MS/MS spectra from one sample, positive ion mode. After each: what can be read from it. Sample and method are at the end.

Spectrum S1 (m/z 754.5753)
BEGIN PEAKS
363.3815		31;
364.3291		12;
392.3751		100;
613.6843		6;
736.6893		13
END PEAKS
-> Composition C43H81NO7P+; not identified further. This scan alone may not settle the call. Some main peaks are unassigned, so the spectrum may be mixed. Elutes at 59.4 min.

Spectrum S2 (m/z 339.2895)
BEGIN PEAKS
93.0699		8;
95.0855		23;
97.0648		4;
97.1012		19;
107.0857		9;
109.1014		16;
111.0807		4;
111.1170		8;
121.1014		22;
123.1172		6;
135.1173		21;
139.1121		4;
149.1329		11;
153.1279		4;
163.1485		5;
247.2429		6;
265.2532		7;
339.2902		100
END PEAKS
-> Likely formula C21H40O4 ([M+H-H2O]+, ion C21H39O3+). (p = 0.84). Elutes at 57.9 min.
Assigned peaks: m/z 93.0699 C7H9+; m/z 95.0855 C7H11+; m/z 97.0648 C6H9O+; m/z 97.1012 C7H13+; m/z 107.0857 C8H11+; m/z 109.1014 C8H13+; m/z 111.0807 C7H11O+; m/z 111.1170 C8H15+; m/z 121.1014 C9H13+; m/z 123.1172 C9H15+; m/z 135.1173 C10H15+; m/z 139.1121 C9H15O+; m/z 149.1329 C11H17+; m/z 153.1279 C10H17O+; m/z 163.1485 C12H19+; m/z 247.2429 C18H31+ (C3H8O3 lost); m/z 265.2532 C18H33O+ (C3H6O2 lost); m/z 339.2902 C21H39O3+ precursor

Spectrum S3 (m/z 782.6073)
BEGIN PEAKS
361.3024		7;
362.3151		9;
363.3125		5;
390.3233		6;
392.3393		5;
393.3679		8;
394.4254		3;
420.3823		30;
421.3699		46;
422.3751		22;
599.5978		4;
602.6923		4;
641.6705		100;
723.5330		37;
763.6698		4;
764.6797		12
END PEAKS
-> Tentative composition C45H85NO7P+. This scan alone may not settle the call. Elutes at 61.1 min.

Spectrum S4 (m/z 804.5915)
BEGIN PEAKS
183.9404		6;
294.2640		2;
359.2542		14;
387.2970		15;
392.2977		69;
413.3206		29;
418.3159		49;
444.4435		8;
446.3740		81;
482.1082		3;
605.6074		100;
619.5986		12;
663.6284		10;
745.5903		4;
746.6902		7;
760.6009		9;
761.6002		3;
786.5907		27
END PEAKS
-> Composition C47H83NO7P+; not identified further. This scan alone may not settle the call. Elutes at 59.6 min.

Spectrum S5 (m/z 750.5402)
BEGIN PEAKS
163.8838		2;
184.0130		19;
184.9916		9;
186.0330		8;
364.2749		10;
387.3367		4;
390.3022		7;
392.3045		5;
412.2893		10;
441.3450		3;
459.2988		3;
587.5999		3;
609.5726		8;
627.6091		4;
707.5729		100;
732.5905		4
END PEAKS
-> Composition C41H78NNaO7P+; not identified further. This scan alone may not settle the call. Elutes at 58.1 min.

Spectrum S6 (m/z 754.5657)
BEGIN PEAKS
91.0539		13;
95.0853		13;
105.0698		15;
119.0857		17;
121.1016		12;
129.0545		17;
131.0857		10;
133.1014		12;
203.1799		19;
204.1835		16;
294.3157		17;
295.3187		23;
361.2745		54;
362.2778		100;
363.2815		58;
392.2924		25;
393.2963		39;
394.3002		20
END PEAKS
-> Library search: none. No formula scored well. Fragments with one fitting formula: 133.1014 C10H13+, 131.0857 C10H11+, 121.1016 C9H13+, 119.0857 C9H11+, 105.0698 C8H9+, 95.0853 C7H11+, 91.0539 C7H7+. Elutes at 58.4 min.

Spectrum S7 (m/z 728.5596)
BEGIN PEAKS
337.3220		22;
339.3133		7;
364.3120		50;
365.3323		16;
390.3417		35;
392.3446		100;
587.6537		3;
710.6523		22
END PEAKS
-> Tentative composition C41H79NO7P+. This scan alone may not settle the call. (p = 0.77). Elutes at 59.0 min.

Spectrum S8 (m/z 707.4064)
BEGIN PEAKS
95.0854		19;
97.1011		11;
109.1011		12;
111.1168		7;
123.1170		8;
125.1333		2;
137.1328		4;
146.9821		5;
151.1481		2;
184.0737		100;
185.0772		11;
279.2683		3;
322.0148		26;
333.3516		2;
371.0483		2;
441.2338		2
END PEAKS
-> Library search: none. Tentative formulas, best first: C44H55N2O6+, score 0.14. Fragments with one fitting formula: 123.1170 C9H15+, 111.1168 C8H15+, 109.1011 C8H13+, 97.1011 C7H13+, 95.0854 C7H11+. Elutes at 58.3 min.

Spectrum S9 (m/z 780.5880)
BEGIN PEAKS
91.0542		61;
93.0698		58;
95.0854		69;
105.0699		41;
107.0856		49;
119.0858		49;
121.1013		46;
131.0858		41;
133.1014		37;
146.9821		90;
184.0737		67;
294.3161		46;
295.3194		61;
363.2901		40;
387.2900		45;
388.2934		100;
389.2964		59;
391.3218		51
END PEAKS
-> Tentative composition C45H83NO7P+. This scan alone may not settle the call. (p = 0.57). Elutes at 59.4 min.
Assigned peaks: m/z 91.0542 C7H7+; m/z 93.0698 C7H9+; m/z 95.0854 C7H11+; m/z 105.0699 C8H9+; m/z 107.0856 C8H11+; m/z 119.0858 C9H11+; m/z 121.1013 C9H13+; m/z 131.0858 C10H11+; m/z 133.1014 C10H13+; m/z 184.0737 C5H15NO4P+; m/z 294.3161 C20H40N+; m/z 363.2901 C23H39O3+; m/z 387.2900 C25H39O3+; m/z 391.3218 C25H43O3+

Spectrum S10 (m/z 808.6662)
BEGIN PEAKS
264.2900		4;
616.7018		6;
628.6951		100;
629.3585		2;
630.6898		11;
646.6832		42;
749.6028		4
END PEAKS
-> Composition C48H90NO8+; not identified further. This scan alone may not settle the call. Some main peaks are unassigned, so the spectrum may be mixed. Elutes at 60.4 min.

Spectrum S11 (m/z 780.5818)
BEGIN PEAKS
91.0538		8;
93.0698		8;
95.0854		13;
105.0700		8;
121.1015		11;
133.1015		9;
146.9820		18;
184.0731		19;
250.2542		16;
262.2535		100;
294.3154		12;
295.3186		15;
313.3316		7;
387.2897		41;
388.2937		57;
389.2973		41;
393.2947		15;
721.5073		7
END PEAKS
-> Tentative composition C45H81NO7P+. What was isolated is the M+2 isotope of that ion. (p = 0.66). Elutes at 58.4 min.

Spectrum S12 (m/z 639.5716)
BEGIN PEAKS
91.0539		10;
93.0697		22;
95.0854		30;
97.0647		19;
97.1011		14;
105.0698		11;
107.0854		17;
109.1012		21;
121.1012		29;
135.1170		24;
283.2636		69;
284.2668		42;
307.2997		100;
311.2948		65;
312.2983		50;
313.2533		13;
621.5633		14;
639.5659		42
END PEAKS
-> Tentative composition C43H75O3+. Elutes at 60.3 min.
Assigned peaks: m/z 91.0539 C7H7+; m/z 93.0697 C7H9+; m/z 95.0854 C7H11+; m/z 97.0647 C6H9O+; m/z 97.1011 C7H13+; m/z 105.0698 C8H9+; m/z 107.0854 C8H11+; m/z 109.1012 C8H13+; m/z 121.1012 C9H13+; m/z 135.1170 C10H15+; m/z 283.2636 C18H35O2+; m/z 307.2997 C21H39O+; m/z 311.2948 C20H39O2+; m/z 313.2533 C22H33O+; m/z 621.5633 C43H73O2+ (H2O lost); m/z 639.5659 C43H75O3+ precursor

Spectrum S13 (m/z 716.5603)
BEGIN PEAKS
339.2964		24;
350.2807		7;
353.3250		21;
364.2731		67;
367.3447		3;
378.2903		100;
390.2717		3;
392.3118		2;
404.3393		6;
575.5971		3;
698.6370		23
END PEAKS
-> Composition C40H79NO7P+; not identified further. This scan alone may not settle the call. (p = 0.98). Elutes at 59.0 min.

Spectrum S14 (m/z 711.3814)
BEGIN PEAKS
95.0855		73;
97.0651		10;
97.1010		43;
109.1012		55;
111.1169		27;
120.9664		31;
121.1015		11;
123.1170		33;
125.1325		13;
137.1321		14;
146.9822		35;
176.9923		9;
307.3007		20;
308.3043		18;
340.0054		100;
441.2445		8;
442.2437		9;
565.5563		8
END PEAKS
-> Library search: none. No formula scored well. Fragments with one fitting formula: 137.1321 C10H17+, 125.1325 C9H17+, 123.1170 C9H15+, 121.1015 C9H13+, 111.1169 C8H15+, 109.1012 C8H13+, 97.1010 C7H13+, 97.0651 C6H9O+, 95.0855 C7H11+. Elutes at 60.9 min.

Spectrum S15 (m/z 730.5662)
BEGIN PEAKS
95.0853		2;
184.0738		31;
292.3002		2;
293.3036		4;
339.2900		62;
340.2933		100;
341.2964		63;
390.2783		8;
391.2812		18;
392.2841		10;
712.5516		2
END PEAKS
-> Tentative composition C41H79NO7P+. What was isolated is the M+2 isotope of that ion. (p = 0.56). Elutes at 58.0 min.

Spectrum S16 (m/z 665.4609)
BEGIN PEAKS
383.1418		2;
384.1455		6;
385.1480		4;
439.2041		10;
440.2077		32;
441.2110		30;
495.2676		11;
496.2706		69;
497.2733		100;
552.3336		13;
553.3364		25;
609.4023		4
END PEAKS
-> Tentative composition C42H64O4P+. What was isolated is the M+2 isotope of that ion. Elutes at 58.7 min.

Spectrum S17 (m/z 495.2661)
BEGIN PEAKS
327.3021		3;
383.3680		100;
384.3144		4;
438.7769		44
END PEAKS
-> Composition C30H40O4P+; not identified further. This scan alone may not settle the call. Elutes at 58.8 min.

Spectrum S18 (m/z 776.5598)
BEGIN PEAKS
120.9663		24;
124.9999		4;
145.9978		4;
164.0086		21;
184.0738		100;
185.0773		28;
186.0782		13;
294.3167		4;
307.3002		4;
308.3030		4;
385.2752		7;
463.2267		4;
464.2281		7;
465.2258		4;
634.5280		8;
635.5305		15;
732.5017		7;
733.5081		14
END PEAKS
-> Tentative composition C45H79NO7P+. This scan alone may not settle the call. (p = 0.70). Elutes at 58.2 min.
Assigned peaks: m/z 124.9999 C2H6O4P+; m/z 184.0738 C5H15NO4P+; m/z 385.2752 C25H37O3+; m/z 733.5081 C42H72NO7P+•

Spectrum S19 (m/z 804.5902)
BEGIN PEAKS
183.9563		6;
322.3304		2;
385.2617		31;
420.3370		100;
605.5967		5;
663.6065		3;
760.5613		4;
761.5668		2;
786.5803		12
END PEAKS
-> Composition C47H83NO7P+; not identified further. This scan alone may not settle the call. (p = 0.97). Elutes at 60.6 min.
Assigned peaks: m/z 385.2617 C24H35NO3+•; m/z 786.5803 C47H81NO6P+ (H2O lost)

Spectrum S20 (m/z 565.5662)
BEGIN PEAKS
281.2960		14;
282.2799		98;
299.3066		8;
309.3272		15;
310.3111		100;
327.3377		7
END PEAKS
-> Likely N-[2-(hexadecanoylamino)ethyl]octadecanamide, CCCCCCCCCCCCCCCCCC(=O)NCCNC(=O)CCCCCCCCCCCCCCC or a close isomer (C36H72N2O2, [M+H]+). Likely class: Fatty Acyls. (p = 0.73). Elutes at 60.4 min.
Candidates for C36H72N2O2 [M+H]+, with the chance of each: N-[2-(hexadecanoylamino)ethyl]octadecanamide, CCCCCCCCCCCCCCCCCC(=O)NCCNC(=O)CCCCCCCCCCCCCCC, p=73%; none of these, p=27%
Assigned peaks: m/z 281.2960 C18H37N2+; m/z 282.2799 C18H36NO+; m/z 299.3066 C18H39N2O+; m/z 309.3272 C20H41N2+; m/z 310.3111 C20H40NO+; m/z 327.3377 C20H43N2O+

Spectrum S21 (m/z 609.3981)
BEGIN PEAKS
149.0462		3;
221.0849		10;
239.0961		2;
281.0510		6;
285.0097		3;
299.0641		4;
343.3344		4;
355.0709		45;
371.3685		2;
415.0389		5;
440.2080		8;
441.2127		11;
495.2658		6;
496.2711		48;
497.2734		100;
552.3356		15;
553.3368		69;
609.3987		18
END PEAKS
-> Reads as siloxane background ion. (p = 0.95). Elutes at 58.8 min.

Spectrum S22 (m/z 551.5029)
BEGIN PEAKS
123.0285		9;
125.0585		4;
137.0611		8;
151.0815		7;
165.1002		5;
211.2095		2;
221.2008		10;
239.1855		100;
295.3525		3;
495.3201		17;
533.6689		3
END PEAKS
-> Tentative composition C35H67O4+. This scan alone may not settle the call. Elutes at 61.0 min.

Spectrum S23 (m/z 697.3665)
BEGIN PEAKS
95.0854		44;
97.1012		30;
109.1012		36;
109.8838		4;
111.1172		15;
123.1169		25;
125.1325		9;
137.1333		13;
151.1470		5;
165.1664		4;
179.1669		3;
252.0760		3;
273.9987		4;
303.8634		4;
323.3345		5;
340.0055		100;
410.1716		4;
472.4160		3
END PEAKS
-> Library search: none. No formula scored well. Fragments with one fitting formula: 137.1333 C10H17+, 125.1325 C9H17+, 123.1169 C9H15+, 111.1172 C8H15+, 109.1012 C8H13+, 97.1012 C7H13+, 95.0854 C7H11+. Elutes at 59.3 min.

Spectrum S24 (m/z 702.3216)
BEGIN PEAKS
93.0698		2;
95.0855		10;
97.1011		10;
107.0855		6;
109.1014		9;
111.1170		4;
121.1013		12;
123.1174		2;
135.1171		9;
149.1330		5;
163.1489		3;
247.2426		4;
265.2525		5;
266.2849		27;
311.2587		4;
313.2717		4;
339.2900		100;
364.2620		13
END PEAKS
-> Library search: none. No formula scored well. Fragments with one fitting formula: 149.1330 C11H17+, 135.1171 C10H15+, 121.1013 C9H13+, 109.1014 C8H13+, 107.0855 C8H11+, 97.1011 C7H13+, 95.0855 C7H11+. Elutes at 59.7 min.

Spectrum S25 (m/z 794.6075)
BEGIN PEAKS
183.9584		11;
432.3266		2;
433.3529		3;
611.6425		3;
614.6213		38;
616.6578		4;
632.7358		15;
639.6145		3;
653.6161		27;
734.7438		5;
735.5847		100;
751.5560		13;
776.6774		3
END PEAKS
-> Composition C46H85NO7P+; not identified further. This scan alone may not settle the call. Some main peaks are unassigned, so the spectrum may be mixed. Elutes at 59.8 min.

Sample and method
Source: Homo sapiens
Acquired on: LTQ Orbitrap Velos
Run details: method: lipidomics, positive mode; treatment: icMERS-CoV infection; time: 0 hours; material: Calu-3 2B4 cells
Title: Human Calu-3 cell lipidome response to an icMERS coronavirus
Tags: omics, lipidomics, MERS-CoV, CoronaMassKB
